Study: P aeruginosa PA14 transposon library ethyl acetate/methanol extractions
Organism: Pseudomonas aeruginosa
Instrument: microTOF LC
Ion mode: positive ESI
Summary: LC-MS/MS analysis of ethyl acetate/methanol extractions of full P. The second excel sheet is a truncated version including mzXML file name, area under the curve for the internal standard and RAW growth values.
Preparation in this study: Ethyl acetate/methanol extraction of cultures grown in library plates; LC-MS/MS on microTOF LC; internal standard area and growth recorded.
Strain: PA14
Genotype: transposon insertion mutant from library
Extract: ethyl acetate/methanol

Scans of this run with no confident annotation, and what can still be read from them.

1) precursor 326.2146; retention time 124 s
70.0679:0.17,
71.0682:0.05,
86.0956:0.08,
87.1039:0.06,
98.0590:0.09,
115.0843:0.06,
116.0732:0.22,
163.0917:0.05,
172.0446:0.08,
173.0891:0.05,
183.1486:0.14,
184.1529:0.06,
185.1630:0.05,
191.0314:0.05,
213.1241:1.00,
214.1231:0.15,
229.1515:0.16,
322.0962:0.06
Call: Ion formula probably C21H28NO2+. A better scan would help confirm this. Much of the strong signal is not assigned to this ion.

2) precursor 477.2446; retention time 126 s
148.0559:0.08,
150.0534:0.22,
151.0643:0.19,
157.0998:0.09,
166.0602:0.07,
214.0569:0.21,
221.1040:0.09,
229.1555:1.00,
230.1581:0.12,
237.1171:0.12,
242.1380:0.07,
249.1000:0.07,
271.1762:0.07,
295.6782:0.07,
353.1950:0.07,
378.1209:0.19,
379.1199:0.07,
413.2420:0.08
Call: Ion C20H37N4O7S+, likely [M+H]+ of C20H36N4O7S; structure open. A better scan would help confirm this.
Annotated peaks: 157.0998 = C12H13+; 166.0602 = C7H8N3O2+; 229.1555 = C11H21N2O3+; 242.1380 = C12H20NO4+; 271.1762 = C12H23N4O3+

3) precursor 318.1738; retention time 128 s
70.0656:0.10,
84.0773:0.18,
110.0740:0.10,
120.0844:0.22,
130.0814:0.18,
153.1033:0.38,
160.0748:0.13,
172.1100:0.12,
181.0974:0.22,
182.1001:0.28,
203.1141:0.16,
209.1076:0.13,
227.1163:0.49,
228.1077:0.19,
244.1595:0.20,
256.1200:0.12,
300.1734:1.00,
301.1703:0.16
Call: Ion formula probably C18H24NO4+. A better scan would help confirm this. Much of the strong signal is not assigned to this ion.

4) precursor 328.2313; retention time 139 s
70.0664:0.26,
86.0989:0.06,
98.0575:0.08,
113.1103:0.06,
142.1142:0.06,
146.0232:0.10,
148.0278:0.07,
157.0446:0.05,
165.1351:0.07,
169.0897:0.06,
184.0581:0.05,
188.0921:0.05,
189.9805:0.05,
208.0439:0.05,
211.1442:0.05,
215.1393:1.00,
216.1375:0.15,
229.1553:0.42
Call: Ion formula probably C14H34NO7+. The call may need more than this one scan. Much of the strong signal is not assigned to this ion.

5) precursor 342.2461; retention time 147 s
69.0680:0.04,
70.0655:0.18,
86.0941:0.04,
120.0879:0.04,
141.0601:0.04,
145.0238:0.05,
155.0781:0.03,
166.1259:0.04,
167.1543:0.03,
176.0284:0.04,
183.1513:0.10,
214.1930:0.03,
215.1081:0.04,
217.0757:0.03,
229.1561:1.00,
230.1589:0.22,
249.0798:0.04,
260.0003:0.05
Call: Ion formula probably C22H32NO2+. A better scan would help confirm this.
Annotated peaks: 69.0680 = C5H9+; 70.0655 = C4H8N+; 215.1081 = C14H15O2+ loss of C8H17N; 229.1561 = C16H21O+ loss of C6H11NO

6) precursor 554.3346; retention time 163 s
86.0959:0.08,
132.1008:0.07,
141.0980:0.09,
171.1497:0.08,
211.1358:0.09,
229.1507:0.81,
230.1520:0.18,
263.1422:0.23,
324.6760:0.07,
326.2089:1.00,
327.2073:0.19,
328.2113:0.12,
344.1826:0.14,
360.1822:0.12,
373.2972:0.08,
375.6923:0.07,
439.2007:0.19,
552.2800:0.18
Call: Ion formula probably C26H45N6O7+. What was isolated is the M+1 isotope of that ion.

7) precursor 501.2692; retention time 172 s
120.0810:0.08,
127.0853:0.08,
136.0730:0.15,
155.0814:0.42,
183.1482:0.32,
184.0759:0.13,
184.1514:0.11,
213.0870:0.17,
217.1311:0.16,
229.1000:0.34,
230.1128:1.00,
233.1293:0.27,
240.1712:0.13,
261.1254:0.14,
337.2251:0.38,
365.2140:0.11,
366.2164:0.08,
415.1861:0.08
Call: Ion formula probably C21H37N6O8+. The call may need more than this one scan.
Annotated peaks: 120.0810 = C8H10N+; 155.0814 = C7H11N2O2+; 183.1482 = C10H19N2O+; 184.0759 = C12H10NO+; 230.1128 = C9H16N3O4+; 233.1293 = C13H17N2O2+; 240.1712 = C12H22N3O2+

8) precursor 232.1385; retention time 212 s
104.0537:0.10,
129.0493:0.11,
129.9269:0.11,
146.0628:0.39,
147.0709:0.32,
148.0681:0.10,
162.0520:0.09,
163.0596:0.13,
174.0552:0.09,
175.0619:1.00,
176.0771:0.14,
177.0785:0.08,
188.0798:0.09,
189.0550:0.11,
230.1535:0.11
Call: Probably not a sample metabolite as such: calcium adduct ion, CaC13H22N+.

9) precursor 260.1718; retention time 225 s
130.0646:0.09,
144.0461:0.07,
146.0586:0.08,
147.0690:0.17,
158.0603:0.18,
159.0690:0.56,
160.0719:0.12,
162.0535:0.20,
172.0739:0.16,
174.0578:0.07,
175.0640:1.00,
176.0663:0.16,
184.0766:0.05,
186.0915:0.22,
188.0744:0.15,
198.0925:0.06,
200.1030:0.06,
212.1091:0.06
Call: Probably not a sample metabolite as such: calcium adduct ion, CaC15H26N+.

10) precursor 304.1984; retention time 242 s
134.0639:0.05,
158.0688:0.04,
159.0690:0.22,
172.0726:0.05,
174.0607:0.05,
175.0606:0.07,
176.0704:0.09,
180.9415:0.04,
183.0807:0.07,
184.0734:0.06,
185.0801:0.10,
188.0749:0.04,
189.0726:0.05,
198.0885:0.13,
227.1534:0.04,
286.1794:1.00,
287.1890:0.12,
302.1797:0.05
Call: Probably not a sample metabolite as such: calcium adduct ion, CaC17H30NO+.

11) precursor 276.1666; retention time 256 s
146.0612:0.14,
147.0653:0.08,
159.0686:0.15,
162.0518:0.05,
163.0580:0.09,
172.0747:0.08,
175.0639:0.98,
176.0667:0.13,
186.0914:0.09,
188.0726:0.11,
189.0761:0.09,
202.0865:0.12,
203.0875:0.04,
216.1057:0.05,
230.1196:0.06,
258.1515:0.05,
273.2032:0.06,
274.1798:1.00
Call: Probably not a sample metabolite as such: calcium adduct ion, CaC15H26NO+. A better scan would help confirm this.

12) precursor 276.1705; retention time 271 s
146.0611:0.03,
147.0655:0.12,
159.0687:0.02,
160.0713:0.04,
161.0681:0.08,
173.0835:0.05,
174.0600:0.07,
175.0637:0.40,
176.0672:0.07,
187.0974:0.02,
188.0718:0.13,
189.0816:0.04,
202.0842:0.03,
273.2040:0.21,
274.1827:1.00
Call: Ion formula probably C15H22N3O2+. The call may need more than this one scan. Much of the strong signal is not assigned to this ion.

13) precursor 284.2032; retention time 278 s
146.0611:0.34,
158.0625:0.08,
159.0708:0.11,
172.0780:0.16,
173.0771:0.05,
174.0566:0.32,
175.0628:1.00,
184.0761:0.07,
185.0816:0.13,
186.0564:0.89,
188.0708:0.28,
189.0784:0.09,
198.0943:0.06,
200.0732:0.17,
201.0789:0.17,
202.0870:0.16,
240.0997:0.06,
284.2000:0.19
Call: Ion formula probably C19H26NO+. A better scan would help confirm this. Much of the strong signal is not assigned to this ion.

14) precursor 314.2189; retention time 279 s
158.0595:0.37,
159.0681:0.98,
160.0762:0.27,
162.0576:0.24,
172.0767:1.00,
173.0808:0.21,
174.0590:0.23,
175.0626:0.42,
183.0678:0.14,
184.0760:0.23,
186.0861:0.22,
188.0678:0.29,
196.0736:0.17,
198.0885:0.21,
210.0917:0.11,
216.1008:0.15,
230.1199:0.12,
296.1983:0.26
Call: Probably not a sample metabolite as such: calcium adduct ion, CaC17H33NNa+.

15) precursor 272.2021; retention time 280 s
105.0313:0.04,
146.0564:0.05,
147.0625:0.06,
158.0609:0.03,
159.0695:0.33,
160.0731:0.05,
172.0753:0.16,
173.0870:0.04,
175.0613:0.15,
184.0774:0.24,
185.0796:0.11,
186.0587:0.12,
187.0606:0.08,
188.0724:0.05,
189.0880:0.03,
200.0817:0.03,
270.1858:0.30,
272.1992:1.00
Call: Ion C18H26NO+, likely [M+H]+ of C18H25NO; structure open.

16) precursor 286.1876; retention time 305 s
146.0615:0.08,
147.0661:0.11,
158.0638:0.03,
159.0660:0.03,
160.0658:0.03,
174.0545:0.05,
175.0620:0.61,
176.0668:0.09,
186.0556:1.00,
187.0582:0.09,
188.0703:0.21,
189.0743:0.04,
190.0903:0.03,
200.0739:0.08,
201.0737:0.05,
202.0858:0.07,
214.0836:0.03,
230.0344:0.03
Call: Probably not a sample metabolite as such: calcium adduct ion, CaC15H29NNa+.

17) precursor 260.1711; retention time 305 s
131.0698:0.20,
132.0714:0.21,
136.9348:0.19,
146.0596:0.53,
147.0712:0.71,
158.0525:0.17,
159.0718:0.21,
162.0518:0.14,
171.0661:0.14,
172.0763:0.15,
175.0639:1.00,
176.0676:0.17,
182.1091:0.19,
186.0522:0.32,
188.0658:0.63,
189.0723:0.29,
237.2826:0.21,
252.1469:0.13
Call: Probably not a sample metabolite as such: calcium adduct ion, CaC15H26N+. A better scan would help confirm this.

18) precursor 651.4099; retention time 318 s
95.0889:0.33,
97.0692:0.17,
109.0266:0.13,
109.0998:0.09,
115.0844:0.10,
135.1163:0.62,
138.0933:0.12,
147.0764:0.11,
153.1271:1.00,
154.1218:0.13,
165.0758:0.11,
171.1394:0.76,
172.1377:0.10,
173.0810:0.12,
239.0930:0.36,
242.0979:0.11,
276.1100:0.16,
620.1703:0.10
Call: Ion formula probably C36H59O10+.
Annotated peaks: 109.0266 = C6H5O2+; 109.0998 = C8H13+; 135.1163 = C10H15+; 153.1271 = C10H17O+; 165.0758 = C6H13O5+; 171.1394 = C10H19O2+; 173.0810 = C8H13O4+; 239.0930 = C12H15O5+

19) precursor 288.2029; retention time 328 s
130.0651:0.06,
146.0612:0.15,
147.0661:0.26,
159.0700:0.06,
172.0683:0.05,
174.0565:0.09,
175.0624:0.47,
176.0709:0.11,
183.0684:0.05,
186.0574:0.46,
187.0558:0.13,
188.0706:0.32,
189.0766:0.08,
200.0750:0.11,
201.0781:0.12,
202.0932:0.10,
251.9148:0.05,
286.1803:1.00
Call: Probably not a sample metabolite as such: calcium adduct ion, CaC17H30N+.

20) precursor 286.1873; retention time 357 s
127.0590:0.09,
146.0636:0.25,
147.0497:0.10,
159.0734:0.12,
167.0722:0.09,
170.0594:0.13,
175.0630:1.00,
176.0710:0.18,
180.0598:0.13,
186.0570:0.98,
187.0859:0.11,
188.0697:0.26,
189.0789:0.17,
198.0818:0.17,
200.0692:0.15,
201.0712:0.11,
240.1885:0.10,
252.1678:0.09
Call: Probably not a sample metabolite as such: calcium adduct ion, CaC17H28N+. A better scan would help confirm this.

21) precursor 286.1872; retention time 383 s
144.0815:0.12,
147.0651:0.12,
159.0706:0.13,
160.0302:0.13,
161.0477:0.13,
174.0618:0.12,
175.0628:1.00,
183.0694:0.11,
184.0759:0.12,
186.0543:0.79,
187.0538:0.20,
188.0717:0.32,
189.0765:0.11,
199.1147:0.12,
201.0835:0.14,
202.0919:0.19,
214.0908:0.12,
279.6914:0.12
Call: Probably not a sample metabolite as such: calcium adduct ion, CaC17H28N+. A better scan would help confirm this.

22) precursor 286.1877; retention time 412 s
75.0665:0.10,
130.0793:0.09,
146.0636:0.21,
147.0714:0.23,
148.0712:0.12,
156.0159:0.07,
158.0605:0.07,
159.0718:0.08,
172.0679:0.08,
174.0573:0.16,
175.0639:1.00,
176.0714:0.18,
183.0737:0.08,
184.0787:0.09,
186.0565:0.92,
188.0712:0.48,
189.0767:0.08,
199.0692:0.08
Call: Probably not a sample metabolite as such: calcium adduct ion, CaC17H28N+.

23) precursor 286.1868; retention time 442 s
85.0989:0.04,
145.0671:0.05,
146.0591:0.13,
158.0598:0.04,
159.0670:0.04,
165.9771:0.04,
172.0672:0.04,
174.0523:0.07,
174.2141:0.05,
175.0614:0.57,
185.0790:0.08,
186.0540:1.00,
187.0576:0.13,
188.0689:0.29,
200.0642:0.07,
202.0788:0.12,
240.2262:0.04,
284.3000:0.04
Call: Probably not a sample metabolite as such: calcium adduct ion, CaC17H28N+. A better scan would help confirm this.

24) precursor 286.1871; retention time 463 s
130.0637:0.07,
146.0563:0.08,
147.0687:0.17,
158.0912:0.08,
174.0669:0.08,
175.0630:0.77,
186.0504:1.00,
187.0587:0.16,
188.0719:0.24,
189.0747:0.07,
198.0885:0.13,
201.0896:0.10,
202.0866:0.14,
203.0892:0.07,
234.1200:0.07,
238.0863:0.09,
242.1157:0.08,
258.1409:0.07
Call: Probably not a sample metabolite as such: calcium adduct ion, CaC17H28N+. A better scan would help confirm this.

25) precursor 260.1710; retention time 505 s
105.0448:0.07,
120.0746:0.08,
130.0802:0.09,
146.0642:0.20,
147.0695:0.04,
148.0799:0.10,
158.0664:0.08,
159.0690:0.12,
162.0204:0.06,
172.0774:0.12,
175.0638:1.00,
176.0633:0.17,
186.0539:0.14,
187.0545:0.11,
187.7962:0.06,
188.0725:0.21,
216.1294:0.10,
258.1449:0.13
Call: Probably not a sample metabolite as such: calcium adduct ion, CaC15H26N+. A better scan would help confirm this.
